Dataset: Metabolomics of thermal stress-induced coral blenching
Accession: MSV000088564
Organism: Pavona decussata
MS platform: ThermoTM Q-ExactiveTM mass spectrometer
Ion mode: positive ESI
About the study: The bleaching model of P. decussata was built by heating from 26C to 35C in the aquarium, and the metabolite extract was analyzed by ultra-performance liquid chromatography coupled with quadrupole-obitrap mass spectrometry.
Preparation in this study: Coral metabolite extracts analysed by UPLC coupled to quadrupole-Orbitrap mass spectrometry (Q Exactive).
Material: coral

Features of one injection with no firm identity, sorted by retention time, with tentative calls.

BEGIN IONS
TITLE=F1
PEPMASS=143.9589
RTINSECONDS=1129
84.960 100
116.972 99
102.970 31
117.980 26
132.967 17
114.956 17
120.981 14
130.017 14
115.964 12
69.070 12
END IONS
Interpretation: Likely inorganic or metal-containing ion. Estimated probability 0.80.

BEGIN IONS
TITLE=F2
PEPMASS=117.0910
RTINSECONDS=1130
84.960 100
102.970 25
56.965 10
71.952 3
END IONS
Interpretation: Ion formula probably C6H13O2+. Some main peaks are unassigned, so the spectrum may be mixed.

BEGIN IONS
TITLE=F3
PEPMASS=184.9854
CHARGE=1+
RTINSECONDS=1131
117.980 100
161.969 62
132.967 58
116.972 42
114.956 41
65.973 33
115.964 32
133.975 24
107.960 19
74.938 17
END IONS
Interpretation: Likely inorganic or metal-containing ion. Estimated probability 0.80.

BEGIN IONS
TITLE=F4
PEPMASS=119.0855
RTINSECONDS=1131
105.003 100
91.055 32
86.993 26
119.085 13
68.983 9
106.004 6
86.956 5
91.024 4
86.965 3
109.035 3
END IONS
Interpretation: Ion formula C9H11+; adduct and structure open. May be an in-source fragment. Some main peaks are unassigned, so the spectrum may be mixed.

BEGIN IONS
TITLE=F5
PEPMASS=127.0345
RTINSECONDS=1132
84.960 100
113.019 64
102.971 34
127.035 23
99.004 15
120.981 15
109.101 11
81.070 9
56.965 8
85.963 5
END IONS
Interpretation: Mass differences fit C2H4 to 99.004. No formula scored well. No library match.

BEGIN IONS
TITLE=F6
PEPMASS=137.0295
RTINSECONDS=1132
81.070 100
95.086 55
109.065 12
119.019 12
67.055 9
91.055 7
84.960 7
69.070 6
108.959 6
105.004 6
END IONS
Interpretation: Mass differences fit H2O to 119.019. Low-mass fragments fit 91.055 C7H7+. No formula scored well. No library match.

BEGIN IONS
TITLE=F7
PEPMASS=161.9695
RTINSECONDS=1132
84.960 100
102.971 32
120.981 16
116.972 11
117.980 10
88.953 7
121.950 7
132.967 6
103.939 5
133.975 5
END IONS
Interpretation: Likely inorganic or metal-containing ion. Estimated probability 0.80.

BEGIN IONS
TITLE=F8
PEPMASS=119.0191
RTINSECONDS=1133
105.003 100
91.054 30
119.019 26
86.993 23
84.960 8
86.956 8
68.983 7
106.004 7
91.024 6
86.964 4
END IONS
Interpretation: Probably not a sample metabolite as such: magnesium adduct ion, MgC2H7O4+. Estimated probability 0.97.

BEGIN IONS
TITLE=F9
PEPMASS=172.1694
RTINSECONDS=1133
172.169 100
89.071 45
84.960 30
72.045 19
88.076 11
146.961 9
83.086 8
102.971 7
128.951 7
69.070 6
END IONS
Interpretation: C10H22NO+; most likely C10H21NO as [M+H]+. No structure assigned.

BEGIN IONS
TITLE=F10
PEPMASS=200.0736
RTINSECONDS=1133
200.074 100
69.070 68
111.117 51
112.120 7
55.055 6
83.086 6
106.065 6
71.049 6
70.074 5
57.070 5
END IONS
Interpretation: Low-mass fragments fit 106.065 C7H8N+, 83.086 C6H11+, 71.049 C4H7O+, 69.070 C5H9+, 57.070 C4H9+, 55.055 C4H7+. No formula scored well. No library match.

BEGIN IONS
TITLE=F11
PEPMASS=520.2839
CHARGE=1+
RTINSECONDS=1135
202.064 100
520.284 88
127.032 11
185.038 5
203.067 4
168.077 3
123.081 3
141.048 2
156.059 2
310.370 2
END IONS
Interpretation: Formula candidates: C27H42N3O5S+ (83% of fragment height). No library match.

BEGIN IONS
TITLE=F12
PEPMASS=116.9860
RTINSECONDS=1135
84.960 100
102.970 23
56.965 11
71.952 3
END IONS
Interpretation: Likely inorganic or metal-containing ion. Estimated probability 0.80.

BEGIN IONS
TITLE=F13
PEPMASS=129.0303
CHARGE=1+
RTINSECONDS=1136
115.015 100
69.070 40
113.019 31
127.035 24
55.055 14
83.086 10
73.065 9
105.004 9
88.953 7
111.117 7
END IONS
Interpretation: No formula scored well. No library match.

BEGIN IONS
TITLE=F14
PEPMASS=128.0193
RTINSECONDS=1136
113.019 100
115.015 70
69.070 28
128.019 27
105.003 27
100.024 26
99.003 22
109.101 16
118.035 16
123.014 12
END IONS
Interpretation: Mass differences fit CO to 100.024. No formula scored well. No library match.

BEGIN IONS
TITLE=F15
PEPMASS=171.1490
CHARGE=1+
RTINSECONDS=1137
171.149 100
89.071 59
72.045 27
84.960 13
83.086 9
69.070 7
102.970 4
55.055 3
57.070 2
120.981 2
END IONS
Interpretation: [M+H]+ of C9H18N2O; best candidate, uncertain: 3-Cyclohexyl-1,1-dimethylurea, CN(C)C(=O)NC1CCCCC1. Estimated probability 0.62.
Peaks: 55.055 = C4H7+; 69.070 = C5H9+; 72.045 = C3H6NO+; 83.086 = C6H11+; 89.071 = C3H9N2O+; 171.149 = C9H19N2O+ precursor
Candidates for C9H18N2O [M+H]+, with the chance of each: 3-Cyclohexyl-1,1-dimethylurea, CN(C)C(=O)NC1CCCCC1: 0.62; other: 0.38

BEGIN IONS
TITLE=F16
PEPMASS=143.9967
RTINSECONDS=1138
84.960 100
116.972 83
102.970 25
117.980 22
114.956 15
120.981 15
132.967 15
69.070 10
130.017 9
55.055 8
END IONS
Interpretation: Likely inorganic or metal-containing ion. Estimated probability 0.80.

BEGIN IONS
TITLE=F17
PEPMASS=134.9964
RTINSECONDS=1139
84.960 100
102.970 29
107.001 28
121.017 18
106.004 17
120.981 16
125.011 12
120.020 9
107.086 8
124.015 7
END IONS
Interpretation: Likely metal adduct ion. Estimated probability 0.83.

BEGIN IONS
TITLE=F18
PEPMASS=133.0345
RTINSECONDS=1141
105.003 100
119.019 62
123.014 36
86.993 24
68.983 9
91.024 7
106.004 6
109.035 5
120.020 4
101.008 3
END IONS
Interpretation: Probably not a sample metabolite as such: magnesium adduct ion, MgC3H9O4+. Estimated probability 0.97.

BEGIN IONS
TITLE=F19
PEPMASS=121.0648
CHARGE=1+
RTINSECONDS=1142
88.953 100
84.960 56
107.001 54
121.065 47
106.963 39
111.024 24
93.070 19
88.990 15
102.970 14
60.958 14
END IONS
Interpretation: Ion formula C8H9O+; adduct and structure open. Another ion of the same compound would help confirm this. Some main peaks are unassigned, so the spectrum may be mixed.

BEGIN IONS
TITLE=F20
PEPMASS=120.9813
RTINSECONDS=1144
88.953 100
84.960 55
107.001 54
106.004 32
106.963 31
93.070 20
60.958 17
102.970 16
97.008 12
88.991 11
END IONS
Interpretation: Mass differences fit H2O to 102.970, 2 H2O to 84.960. No formula scored well. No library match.

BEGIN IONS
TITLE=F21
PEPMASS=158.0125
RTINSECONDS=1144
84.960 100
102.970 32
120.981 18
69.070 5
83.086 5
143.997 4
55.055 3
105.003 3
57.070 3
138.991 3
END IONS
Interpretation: Probably not a sample metabolite as such: calcium adduct ion, CaC4H8NO3+. Estimated probability 0.67.

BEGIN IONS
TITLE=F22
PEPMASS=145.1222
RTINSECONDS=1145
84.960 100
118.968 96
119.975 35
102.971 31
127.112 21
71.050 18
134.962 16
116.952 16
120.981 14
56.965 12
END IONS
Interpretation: C8H17O2+; most likely C8H16O2 as [M+H]+. No structure assigned. Some main peaks are unassigned, so the spectrum may be mixed.

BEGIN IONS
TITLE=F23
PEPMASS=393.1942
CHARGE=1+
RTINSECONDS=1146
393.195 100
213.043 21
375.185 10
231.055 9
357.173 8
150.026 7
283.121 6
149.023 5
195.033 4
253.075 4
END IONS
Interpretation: Mass differences fit H2O to 375.185, 2 H2O to 357.173. Formula candidates: C18H33O7S+ (72% of fragment height). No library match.

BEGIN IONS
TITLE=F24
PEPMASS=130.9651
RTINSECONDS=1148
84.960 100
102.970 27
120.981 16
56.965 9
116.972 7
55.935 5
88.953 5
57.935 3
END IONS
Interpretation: Likely inorganic or metal-containing ion. Estimated probability 0.80.

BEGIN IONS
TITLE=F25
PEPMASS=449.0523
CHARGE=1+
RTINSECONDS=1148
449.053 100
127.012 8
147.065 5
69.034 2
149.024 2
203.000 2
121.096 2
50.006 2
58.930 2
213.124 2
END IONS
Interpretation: Ion formula C20H20Cl2NaO6+; adduct and structure open. Another ion of the same compound would help confirm this.

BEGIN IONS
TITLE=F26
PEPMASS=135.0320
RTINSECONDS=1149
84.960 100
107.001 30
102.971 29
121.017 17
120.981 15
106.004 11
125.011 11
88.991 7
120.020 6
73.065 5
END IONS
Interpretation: Probably not a sample metabolite as such: magnesium adduct ion, MgC3H11O2S+. Estimated probability 0.85.

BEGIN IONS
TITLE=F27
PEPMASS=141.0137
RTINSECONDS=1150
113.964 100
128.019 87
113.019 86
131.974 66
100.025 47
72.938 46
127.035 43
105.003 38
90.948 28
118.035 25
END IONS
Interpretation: Likely inorganic or metal-containing ion. This scan alone may not settle the call. Estimated probability 0.78.

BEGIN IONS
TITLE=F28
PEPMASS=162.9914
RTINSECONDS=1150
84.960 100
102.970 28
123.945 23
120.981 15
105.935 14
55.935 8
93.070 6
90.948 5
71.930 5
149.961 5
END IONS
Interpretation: Likely inorganic or metal-containing ion. Estimated probability 0.80.

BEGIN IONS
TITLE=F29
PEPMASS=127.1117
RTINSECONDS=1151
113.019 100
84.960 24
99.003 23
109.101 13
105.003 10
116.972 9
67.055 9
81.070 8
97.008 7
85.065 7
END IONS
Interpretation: C8H15O+; most likely C8H14O as [M+H]+. No structure assigned. Some main peaks are unassigned, so the spectrum may be mixed.

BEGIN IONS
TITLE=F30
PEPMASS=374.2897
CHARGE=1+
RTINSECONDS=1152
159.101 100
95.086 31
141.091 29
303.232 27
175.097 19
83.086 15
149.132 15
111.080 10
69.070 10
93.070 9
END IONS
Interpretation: A weak lead: FA 20:2;O3, C20H36O5, [M+NH4]+. Estimated probability 0.58.
Peaks: 69.070 = C5H9+; 83.086 = C6H11+; 93.070 = C7H9+; 95.086 = C7H11+; 111.080 = C7H11O+; 141.091 = C8H13O2+; 149.132 = C11H17+; 159.101 = C8H15O3+; 175.097 = C8H15O4+; 303.232 = C20H31O2+
